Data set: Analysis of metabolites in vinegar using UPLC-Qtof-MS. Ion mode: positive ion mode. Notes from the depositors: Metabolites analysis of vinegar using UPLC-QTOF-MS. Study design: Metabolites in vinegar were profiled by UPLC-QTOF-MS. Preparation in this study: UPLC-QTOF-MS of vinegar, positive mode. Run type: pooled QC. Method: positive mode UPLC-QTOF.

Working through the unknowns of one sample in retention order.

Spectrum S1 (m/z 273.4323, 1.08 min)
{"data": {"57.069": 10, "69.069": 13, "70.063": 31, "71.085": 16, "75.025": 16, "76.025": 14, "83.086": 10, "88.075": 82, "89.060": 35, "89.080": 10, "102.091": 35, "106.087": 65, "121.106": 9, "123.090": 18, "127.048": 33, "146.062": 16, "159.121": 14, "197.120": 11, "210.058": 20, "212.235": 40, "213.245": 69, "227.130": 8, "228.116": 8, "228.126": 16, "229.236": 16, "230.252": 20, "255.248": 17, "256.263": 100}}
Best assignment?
Low-mass fragments fit 71.085 C5H11+, 70.063 C4H8N+, 69.069 C5H9+, 57.069 C4H9+. Commonly read as 70.063 (proline immonium), though other structures fit. No formula scored well. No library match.

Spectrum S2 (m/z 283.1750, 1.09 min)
{"data": {"45.033": [57, "C2H5O+"], "81.044": 15, "89.059": [100, "C4H9O2+"], "114.961": 7, "117.039": 9, "122.072": 15, "123.079": [8, "C8H11O+"], "133.085": [24, "C6H13O3+"], "139.096": 10, "144.048": 30, "144.059": 5, "207.058": 6, "223.975": 6, "247.140": 8, "265.114": 13, "267.013": 4}}
What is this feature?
Best ion formula, uncertain: C12H27O7+. This ion alone may not settle the call. Confidence 0.77.

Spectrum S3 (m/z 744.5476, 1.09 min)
{"data": {"184.073": 100, "274.275": [11, "C16H36NO2+"], "603.538": 41}}
What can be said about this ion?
Ion C41H79NO8P+, likely [M+H]+ of C41H78NO8P; structure open. Confidence 0.86.

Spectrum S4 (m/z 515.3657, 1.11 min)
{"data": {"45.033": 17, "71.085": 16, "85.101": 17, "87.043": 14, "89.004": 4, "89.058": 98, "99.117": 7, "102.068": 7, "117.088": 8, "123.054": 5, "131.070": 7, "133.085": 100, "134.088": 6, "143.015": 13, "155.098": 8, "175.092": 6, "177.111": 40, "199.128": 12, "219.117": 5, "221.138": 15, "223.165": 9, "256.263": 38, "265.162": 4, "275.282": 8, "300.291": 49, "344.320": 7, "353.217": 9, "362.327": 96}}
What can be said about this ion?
Low-mass fragments fit 99.117 C7H15+, 89.058 C4H9O2+, 87.043 C4H7O2+, 85.101 C6H13+, 71.085 C5H11+, 45.033 C2H5O+. Commonly read as 89.058 (polyethylene glycol unit), though other structures fit. No formula scored well. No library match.

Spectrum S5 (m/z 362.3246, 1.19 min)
{"data": {"256.265": 13, "300.291": [65, "C18H38NO2+"], "362.329": 100}}
Identity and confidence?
[M+H]+ of C20H43NO4; a weak lead is CCCCCCCCCCCCN(CCOCCO)CCOCCO or something close to it. Confidence 0.53.
Chance of each structure for C20H43NO4 [M+H]+: CCCCCCCCCCCCN(CCOCCO)CCOCCO, p=0.53; none of these, p=0.47

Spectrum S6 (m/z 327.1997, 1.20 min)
{"data": {"45.033": [5, "C2H5O+"], "80.973": 5, "89.059": [15, "C4H9O2+ (*CCOCCO)"], "98.983": 75, "115.054": [13, "C9H7+"], "133.084": [5, "C6H13O3+ (*CCOCCOCCO)"], "141.069": [100, "C11H9+"], "152.062": 4}}
What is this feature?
[M+H]+ of C14H30O8, probably heptaethylene glycol, OCCOCCOCCOCCOCCOCCOCCO. This scan alone may not settle the call. Confidence 0.89.
Chance of each structure for C14H30O8 [M+H]+: heptaethylene glycol, OCCOCCOCCOCCOCCOCCOCCO, p=0.89; none of these, p=0.11

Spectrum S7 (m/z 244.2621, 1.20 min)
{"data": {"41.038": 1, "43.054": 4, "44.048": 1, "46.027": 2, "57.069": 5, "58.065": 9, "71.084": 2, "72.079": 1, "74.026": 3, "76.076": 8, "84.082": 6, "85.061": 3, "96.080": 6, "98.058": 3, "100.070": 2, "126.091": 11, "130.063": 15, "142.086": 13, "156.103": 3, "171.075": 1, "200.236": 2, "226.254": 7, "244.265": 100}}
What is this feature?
Losses from the precursor: H2O to 226.254. Low-mass fragments fit 76.076 C3H10NO+, 72.079 C4H10N+, 71.084 C5H11+, 58.065 C3H8N+, 57.069 C4H9+, 44.048 C2H6N+, 43.054 C3H7+, 41.038 C3H5+. No formula scored well. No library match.

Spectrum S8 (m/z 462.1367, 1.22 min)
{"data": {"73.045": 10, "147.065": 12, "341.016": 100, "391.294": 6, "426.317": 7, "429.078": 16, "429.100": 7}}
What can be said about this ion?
Likely siloxane background ion. Confidence 0.95.
